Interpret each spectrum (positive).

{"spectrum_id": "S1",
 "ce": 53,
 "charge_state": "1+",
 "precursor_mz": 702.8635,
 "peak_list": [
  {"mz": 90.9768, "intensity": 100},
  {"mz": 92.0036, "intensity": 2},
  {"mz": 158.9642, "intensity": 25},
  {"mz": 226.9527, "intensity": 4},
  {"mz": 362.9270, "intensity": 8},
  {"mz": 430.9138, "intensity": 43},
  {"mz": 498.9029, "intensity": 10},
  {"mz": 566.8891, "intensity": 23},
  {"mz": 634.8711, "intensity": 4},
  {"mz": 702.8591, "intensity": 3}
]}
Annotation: Probably not a sample metabolite as such: salt cluster ion, C10H10O20Na11+. Observed at 703 s.

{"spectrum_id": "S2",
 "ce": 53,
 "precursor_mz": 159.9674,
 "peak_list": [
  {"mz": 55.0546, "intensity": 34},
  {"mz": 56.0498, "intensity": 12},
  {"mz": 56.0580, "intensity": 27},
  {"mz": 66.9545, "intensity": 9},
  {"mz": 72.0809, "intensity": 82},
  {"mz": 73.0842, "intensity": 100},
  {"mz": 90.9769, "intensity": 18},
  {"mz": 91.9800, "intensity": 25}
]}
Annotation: No formula scored well. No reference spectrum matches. Observed at 704 s.

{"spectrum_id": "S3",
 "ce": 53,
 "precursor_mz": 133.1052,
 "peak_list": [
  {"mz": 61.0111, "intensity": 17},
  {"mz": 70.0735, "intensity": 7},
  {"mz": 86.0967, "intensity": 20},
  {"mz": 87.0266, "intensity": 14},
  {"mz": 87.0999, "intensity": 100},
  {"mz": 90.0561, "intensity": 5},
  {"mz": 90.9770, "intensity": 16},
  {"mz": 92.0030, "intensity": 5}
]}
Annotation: Ion formula C6H14NO2+; adduct and structure open. What was isolated is the M+1 isotope of that ion. The spectrum may be mixed. Observed at 704 s.

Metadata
Species: Mus musculus
Acquired on: Thermo Q Exactive Orbitrap
Sample: material: duodenum intestinal content; treatment: vehicle (saline); time: 4 h after injection; treatment group: Vehicle; chromatography: HILIC; Merck SeQuant ZIC-HILIC (150 x 2.1 mm, 5 µm); sample source: Intestinal content
Project: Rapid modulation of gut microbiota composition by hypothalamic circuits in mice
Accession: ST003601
